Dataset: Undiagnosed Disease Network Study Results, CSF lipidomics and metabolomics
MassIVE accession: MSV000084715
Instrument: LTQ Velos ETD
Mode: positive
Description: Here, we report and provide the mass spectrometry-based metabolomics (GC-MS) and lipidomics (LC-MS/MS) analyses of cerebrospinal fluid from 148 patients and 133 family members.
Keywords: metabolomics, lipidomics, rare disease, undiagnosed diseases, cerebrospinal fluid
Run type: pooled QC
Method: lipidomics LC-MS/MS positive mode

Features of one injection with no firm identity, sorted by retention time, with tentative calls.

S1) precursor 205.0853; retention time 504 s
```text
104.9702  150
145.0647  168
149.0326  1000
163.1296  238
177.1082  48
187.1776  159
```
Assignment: Neutral losses: C2H4O2 to 145.0647. Ion formula probably C12H13O3+. A better scan would help confirm this. Much of the strong signal is not assigned to this ion.

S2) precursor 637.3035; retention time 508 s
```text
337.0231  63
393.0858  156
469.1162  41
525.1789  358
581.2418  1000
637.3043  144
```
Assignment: Neutral losses: C4H8 to 581.2418. Tentative formulas, best first: C33H51O8P2+ (100% of fragment height).

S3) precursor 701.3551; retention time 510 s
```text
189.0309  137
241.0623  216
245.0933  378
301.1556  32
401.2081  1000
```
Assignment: Ion formula probably C35H59O10P2+. Estimated probability 0.75.

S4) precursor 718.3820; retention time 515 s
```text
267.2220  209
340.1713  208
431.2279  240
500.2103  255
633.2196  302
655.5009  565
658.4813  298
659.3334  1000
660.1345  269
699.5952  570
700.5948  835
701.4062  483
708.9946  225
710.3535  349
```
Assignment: Ion formula probably C35H62NO10P2+. Another ion of the same compound would help confirm this.

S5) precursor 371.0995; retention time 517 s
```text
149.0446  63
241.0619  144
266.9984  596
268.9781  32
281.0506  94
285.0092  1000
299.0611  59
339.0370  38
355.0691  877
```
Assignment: Likely siloxane background ion. A better scan would help confirm this. Estimated probability 0.93.

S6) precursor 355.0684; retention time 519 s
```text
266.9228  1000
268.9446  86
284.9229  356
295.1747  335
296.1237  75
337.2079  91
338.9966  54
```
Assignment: Likely siloxane background ion. A better scan would help confirm this. Estimated probability 0.93.

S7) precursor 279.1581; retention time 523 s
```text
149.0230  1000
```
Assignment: Likely formula C16H22O4 ([M+H]+, ion C16H23O4+). Likely class: Benzene and substituted derivatives. Estimated probability 0.77.
Candidates for C16H22O4 [M+H]+, with the chance of each: Dibutyl phthalate, CCCCOC(=O)c1ccccc1C(=O)OCCCC (27%); Diisobutyl phthalate, CC(C)COC(=O)c1ccccc1C(=O)OCC(C)C (8%); Octyl hydrogen phthalate, CCCCCCCCOC(=O)c1ccccc1C(=O)O (7%); other (58%)

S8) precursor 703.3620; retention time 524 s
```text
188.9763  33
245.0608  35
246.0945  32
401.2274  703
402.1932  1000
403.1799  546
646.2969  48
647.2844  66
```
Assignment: Ion formula probably C35H59O10P2+. What was isolated is the M+2 isotope of that ion. Estimated probability 0.69.

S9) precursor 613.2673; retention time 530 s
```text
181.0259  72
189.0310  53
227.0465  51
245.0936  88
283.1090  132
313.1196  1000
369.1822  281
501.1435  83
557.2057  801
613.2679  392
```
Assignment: Neutral losses: C4H8 to 557.2057. Tentative formulas, best first: C30H47O9P2+ (100% of fragment height).

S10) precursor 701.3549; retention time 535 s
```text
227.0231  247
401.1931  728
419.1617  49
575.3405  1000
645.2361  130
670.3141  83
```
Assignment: Ion formula probably C35H59O10P2+. A better scan would help confirm this. Estimated probability 0.73.

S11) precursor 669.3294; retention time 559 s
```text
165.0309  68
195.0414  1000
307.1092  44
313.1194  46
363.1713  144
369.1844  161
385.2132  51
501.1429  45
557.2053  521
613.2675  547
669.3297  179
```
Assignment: Neutral losses: C4H8 to 613.2675. Tentative formulas, best first: C39H51NaO6P+ (100% of fragment height).

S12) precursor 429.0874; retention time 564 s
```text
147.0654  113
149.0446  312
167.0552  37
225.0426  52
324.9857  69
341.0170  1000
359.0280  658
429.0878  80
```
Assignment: Likely siloxane background ion. Estimated probability 0.95.

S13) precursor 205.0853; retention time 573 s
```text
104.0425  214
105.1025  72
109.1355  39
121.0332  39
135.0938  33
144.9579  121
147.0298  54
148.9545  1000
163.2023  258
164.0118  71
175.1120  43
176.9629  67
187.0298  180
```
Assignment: Ion formula probably C12H13O3+. A better scan would help confirm this. Much of the strong signal is not assigned to this ion.

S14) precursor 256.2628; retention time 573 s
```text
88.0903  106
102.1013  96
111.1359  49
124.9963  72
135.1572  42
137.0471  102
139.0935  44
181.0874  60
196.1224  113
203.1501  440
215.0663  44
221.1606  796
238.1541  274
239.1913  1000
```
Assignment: Ion formula probably C16H34NO+. A better scan would help confirm this. Much of the strong signal is not assigned to this ion.

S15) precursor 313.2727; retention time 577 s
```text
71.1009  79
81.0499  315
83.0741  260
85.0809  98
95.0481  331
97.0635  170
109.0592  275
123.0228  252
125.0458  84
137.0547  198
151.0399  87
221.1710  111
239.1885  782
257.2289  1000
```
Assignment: Ion formula probably C19H37O3+. A better scan would help confirm this.

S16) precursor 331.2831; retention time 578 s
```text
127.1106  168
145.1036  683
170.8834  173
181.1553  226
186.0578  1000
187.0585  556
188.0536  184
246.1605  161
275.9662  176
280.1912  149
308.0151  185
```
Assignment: Ion formula probably C19H39O4+. A better scan would help confirm this.

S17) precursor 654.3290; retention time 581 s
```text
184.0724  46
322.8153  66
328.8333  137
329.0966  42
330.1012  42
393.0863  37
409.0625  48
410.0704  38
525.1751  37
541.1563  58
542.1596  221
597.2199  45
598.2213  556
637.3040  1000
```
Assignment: Neutral losses: NH3 to 637.3040. Ion formula probably C33H54NO8P2+. This spectrum alone may not be enough to confirm it. Estimated probability 0.60.
Candidates for C33H50O8P2 [M+NH4]+, with the chance of each: CC(C)(C)c1ccc(OP2(=O)OCC3(CO2)COP(=O)(Oc2ccc(C(C)(C)C)cc2C(C)(C)C)OC3)c(C(C)(C)C)c1 (30%); other (70%)

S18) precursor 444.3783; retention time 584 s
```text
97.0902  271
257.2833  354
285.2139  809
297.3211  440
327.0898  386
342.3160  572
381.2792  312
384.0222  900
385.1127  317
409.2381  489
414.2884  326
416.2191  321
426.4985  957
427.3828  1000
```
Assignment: Ion formula probably C24H50N3O4+. A better scan would help confirm this. Much of the strong signal is not assigned to this ion.

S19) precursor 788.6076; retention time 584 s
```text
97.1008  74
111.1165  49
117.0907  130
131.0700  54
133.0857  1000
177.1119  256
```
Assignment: Tentatively CCCCCCCCCCCCCCCCOCCOCCOCCOCCOCCOCCOCCOCCOCCOCCOCCOCCO or a related isomer (C40H82O13, [M+NH4]+). Likely class: Organooxygen compounds. Estimated probability 0.58.
Candidates for C40H82O13 [M+NH4]+, with the chance of each: CCCCCCCCCCCCCCCCOCCOCCOCCOCCOCCOCCOCCOCCOCCOCCOCCOCCO (58%); CCCCCCCCC(CCCCCC)COCCOCCOCCOCCOCCOCCOCCOCCOCCOCCOCCOCCO (4%); other (38%)

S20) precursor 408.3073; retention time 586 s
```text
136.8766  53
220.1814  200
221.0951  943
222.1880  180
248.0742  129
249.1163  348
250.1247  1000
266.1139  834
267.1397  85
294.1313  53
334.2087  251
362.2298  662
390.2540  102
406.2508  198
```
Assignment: Ion formula probably C22H43NNaO4+. Another ion of the same compound would help confirm this. Much of the strong signal is not assigned to this ion.

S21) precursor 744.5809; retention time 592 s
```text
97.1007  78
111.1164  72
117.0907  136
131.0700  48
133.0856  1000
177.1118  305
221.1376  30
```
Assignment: Tentatively CCCCCCCCCCCCCCCCOCCOCCOCCOCCOCCOCCOCCOCCOCCOCCOCCO or a related isomer (C38H78O12, [M+NH4]+). Likely class: Organooxygen compounds. Estimated probability 0.62.
Candidates for C38H78O12 [M+NH4]+, with the chance of each: CCCCCCCCCCCCCCCCOCCOCCOCCOCCOCCOCCOCCOCCOCCOCCOCCO (62%); other (38%)

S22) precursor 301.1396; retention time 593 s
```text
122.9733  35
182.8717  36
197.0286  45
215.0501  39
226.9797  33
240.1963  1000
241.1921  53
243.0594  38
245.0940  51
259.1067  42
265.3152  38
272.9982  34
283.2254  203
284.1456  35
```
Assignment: Ion formula probably C16H22NaO4+. A better scan would help confirm this.

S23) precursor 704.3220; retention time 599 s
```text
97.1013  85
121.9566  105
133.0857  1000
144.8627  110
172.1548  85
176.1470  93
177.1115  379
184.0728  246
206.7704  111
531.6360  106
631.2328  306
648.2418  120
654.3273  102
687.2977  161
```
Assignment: Neutral losses: NH3 to 687.2977. Small ions: 172.1548 C7H18N5+, 133.0857 C6H13O3+, 97.1013 C7H13+. Often a marker: 133.0857 (polyethylene glycol unit); isomers are possible. Tentative formulas, best first: C32H45F2N9O5P+ (72% of fragment height).

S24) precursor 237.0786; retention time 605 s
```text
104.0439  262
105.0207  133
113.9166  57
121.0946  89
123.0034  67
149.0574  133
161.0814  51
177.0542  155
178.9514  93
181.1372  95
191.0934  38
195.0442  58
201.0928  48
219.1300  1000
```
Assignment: Ion formula probably C12H14ClN2O+. A better scan would help confirm this. Much of the strong signal is not assigned to this ion.

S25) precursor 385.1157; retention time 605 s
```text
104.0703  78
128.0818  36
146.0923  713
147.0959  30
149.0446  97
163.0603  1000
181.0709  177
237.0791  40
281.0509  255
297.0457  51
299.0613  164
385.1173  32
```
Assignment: Small ions: 163.0603 C6H11O5+, 149.0446 C5H9O5+, 146.0923 C5H12N3O2+, 104.0703 C4H10NO2+. Often a marker: 163.0603 (hexose oxonium); isomers are possible.

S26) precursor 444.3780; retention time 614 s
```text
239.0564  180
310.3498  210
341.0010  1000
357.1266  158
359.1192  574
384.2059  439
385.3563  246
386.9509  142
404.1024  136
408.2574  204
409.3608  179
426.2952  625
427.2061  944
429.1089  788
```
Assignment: Likely siloxane background ion. A better scan would help confirm this. Estimated probability 0.93.

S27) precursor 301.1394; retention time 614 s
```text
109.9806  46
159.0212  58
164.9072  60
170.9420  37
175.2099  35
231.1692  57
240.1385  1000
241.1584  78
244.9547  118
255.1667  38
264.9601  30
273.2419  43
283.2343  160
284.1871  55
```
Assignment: Ion formula probably C16H22NaO4+. Another ion of the same compound would help confirm this.

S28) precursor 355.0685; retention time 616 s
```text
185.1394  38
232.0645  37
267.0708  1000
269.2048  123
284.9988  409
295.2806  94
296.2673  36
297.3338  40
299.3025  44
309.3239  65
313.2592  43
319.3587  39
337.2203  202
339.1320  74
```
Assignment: Likely siloxane background ion. A better scan would help confirm this. Estimated probability 0.93.

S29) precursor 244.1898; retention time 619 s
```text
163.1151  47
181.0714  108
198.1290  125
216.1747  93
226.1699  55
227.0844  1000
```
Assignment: Composition C13H26NO3+; not identified further. A better scan would help confirm this. Much of the strong signal is not assigned to this ion.
